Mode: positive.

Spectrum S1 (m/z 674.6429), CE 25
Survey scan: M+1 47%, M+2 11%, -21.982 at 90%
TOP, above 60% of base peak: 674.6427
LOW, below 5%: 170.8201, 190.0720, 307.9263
The ion is C42H85NNaO3+. This ion alone may not settle the call. Observed at 14.5 min.

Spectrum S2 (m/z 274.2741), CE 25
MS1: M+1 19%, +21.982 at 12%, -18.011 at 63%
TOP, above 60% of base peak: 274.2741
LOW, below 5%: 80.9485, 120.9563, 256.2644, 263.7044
The ion is C16H36NO2+. Observed at 14.5 min.

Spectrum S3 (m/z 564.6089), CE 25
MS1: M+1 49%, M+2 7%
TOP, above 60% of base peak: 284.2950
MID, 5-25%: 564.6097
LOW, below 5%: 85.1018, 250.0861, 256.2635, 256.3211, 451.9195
Tentative composition C38H78NO+. Observed at 14.5 min.

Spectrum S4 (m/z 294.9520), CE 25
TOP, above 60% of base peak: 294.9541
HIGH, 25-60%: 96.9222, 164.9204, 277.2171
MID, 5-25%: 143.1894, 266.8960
Reads as inorganic or metal-containing ion. The spectrum may be mixed. Observed at 14.5 min.

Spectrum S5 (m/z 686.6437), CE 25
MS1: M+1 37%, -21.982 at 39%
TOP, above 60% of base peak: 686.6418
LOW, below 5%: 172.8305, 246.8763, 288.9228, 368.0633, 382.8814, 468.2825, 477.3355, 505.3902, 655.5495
The ion is C43H85NNaO3+. This ion alone may not settle the call. Observed at 14.5 min.

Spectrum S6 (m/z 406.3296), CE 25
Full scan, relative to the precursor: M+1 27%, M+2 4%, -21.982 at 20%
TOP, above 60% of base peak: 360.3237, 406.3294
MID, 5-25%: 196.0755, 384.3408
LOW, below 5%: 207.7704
Tentative composition C23H45NNaO3+. Observed at 14.5 min.

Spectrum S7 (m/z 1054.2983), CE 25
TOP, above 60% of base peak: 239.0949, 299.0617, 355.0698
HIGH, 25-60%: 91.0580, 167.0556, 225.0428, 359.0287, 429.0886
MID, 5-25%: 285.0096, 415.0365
Reads as siloxane background ion. Observed at 14.5 min.

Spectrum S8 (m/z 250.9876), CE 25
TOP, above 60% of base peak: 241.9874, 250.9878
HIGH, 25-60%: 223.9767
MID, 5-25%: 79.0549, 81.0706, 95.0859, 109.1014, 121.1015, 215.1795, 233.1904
Precursor loses HCN to 223.9767. Formula: undetermined. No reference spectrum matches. The spectrum may be mixed. Observed at 14.6 min.

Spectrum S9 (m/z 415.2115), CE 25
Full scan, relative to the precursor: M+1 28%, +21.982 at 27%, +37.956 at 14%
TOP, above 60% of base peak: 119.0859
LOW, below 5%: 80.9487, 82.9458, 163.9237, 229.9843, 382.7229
Tentative composition C24H31O6+. Observed at 14.6 min.
Annotated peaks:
- m/z 119.0859 C9H11+
Chance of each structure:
- 47% Schizandrin, COc1cc2c(c(OC)c1OC)-c1c(cc(OC)c(OC)c1OC)CC(C)(O)C(C)C2 as [M+H-H2O]+
- 4% Dimethyldibenzylidene sorbitol, Cc1ccc(C2OC3COC(c4ccc(C)c(C)c4)OC3C(C(O)CO)O2)cc1C as [M+H]+
- 49% other

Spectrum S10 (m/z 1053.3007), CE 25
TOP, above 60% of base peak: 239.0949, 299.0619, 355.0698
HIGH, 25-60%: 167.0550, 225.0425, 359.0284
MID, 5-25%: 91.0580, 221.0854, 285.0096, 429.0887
Reads as siloxane background ion. Observed at 14.6 min.

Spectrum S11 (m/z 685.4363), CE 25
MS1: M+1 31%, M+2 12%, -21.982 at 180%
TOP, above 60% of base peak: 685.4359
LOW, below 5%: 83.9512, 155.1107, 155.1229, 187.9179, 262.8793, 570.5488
The ion is C42H63NaO4P+. This ion alone may not settle the call. Observed at 14.7 min.

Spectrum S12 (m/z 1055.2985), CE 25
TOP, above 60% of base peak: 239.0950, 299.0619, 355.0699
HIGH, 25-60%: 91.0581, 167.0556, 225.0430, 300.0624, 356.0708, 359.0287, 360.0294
Reads as siloxane background ion. Observed at 14.7 min.

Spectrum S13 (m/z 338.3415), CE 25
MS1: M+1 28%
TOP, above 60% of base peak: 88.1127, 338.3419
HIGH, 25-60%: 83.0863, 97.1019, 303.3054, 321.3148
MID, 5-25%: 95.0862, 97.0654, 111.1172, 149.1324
Ion C22H44NO+, likely [M+H]+ of C22H43NO; structure open. Class: Fatty Acyls. Observed at 14.7 min.
Annotated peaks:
- m/z 83.0863 C6H11+
- m/z 88.1127 C5H14N+
- m/z 95.0862 C7H11+
- m/z 97.0654 C6H9O+
- m/z 97.1019 C7H13+
- m/z 111.1172 C8H15+
- m/z 149.1324 C11H17+
- m/z 303.3054 C22H39+
- m/z 338.3419 C22H44NO+ (precursor)

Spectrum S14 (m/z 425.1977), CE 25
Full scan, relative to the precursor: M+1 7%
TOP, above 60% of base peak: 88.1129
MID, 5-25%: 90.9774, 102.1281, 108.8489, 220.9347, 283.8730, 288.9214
Fragments with one fitting formula: 102.1281 C6H16N+, 88.1129 C5H14N+. Formula: undetermined. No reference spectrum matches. Observed at 14.7 min.

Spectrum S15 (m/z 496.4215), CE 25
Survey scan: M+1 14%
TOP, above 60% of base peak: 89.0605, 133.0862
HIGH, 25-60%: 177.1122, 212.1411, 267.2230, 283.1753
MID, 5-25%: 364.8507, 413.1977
Ion C26H58NO7+, likely [M+NH4]+ of C26H54O7; structure open. Observed at 14.7 min.
Chance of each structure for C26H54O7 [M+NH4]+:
- 30% 3,6,9,12,15,18-Hexaoxadotriacontan-1-ol, CCCCCCCCCCCCCCOCCOCCOCCOCCOCCOCCO
- 7% CCCCCCCCCCCCC(C)OCCOCCOCCOCCOCCOCCO (in silico)
- 63% other

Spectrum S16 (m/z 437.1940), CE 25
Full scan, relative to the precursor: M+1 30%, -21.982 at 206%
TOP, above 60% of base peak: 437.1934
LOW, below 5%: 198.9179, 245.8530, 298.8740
Tentative composition C24H30NaO6+. This scan alone may not settle the call. Observed at 14.7 min.

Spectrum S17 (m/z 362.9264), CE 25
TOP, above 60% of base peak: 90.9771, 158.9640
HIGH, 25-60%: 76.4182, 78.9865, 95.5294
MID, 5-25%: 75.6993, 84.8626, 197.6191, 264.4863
Reads as inorganic or metal-containing ion. This scan alone may not settle the call. Observed at 14.8 min.

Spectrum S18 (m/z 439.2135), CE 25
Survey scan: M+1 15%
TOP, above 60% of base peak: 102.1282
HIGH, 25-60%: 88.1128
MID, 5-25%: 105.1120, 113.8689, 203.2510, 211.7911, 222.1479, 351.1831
Fragments with one fitting formula: 102.1282 C6H16N+, 88.1128 C5H14N+. Candidate ion formulas, none certain: C27H27N4O2+, score 0.11. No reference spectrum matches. Observed at 14.8 min.

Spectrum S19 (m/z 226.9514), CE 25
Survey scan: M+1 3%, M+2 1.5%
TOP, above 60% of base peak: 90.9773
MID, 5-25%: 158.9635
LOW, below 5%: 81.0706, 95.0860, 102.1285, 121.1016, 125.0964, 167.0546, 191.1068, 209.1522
Likely salt cluster ion: C3HO4F3Na3+. Observed at 14.8 min.

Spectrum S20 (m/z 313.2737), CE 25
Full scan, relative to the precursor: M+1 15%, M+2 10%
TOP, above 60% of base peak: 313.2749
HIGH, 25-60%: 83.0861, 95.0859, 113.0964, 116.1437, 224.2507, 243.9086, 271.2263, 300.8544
Tentative composition C19H37O3+. Observed at 14.8 min.
Annotated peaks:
- m/z 83.0861 C6H11+
- m/z 95.0859 C7H11+
- m/z 113.0964 C7H13O+
- m/z 313.2749 C19H37O3+ (precursor)

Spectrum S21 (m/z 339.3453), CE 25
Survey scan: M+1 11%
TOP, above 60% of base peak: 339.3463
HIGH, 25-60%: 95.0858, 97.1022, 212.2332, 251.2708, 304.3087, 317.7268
The ion is C22H44NO+. What was isolated is the M+1 isotope of that ion. Observed at 14.8 min.

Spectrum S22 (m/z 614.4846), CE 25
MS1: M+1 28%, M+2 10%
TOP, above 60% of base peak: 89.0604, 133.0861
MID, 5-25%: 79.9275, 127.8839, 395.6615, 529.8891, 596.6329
Tentative composition C31H68NO10+. Observed at 14.8 min.
Annotated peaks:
- m/z 89.0604 C4H9O2+
- m/z 133.0861 C6H13O3+
Chance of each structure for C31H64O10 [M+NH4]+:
- 22% CCCCCCCCCCCCCOCCOCCOCCOCCOCCOCCOCCOCCOCCO
- 78% other

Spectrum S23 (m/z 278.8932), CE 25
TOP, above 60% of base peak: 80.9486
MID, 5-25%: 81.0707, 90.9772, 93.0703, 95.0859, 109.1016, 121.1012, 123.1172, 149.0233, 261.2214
Formula: undetermined. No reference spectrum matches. The spectrum may be mixed. Observed at 14.8 min.

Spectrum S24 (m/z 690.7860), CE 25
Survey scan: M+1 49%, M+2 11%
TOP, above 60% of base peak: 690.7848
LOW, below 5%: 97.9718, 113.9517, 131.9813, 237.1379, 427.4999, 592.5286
Reads as inorganic or metal-containing ion. Observed at 14.8 min.

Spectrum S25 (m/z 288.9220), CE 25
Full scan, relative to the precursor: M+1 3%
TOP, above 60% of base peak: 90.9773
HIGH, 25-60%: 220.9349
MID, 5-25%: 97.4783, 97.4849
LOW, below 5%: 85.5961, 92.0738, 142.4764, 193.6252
Reads as inorganic or metal-containing ion. This scan alone may not settle the call. Observed at 14.8 min.

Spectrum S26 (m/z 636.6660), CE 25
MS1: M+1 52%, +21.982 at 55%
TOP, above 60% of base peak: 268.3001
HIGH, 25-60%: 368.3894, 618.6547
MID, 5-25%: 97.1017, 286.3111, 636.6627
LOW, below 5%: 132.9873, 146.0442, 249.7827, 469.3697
The ion is C42H86NO2+. Observed at 14.8 min.

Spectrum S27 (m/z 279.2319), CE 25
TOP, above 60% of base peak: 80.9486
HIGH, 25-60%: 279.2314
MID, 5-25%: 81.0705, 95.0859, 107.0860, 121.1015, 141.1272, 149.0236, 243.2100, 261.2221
The ion is C18H31O2+. The spectrum may be mixed. Observed at 14.9 min.

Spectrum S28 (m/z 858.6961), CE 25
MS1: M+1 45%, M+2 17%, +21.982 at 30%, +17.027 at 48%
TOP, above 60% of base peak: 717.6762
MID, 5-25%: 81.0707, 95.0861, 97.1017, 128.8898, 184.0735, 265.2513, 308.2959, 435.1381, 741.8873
The ion is C49H97NO8P+. Observed at 14.9 min.

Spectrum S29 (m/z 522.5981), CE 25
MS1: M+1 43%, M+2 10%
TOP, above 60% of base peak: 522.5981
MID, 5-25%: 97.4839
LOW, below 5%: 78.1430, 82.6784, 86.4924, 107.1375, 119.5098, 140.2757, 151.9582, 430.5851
Tentative composition C36H76N+. This scan alone may not settle the call. Observed at 14.9 min.

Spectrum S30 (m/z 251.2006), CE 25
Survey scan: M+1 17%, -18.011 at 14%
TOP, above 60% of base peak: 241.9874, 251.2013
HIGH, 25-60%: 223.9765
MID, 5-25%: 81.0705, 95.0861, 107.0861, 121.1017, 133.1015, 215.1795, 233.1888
The ion is C16H27O2+. Observed at 14.9 min.

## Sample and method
Sample origin: Homo sapiens
Instrument: Thermo Q Exactive Orbitrap
This injection: blank injection
Method: positive ion mode
Strain: RCC4
Extract: methanol-chloroform lipid extraction
Genotype: control shRNA (shNC)
Material: renal cancer cells
Medium: DMEM with 10% fetal bovine serum
Dataset: Targeted Lipidomic Profiling of STBD1 Knockdown in Clear Cell Renal Carcinoma Cells
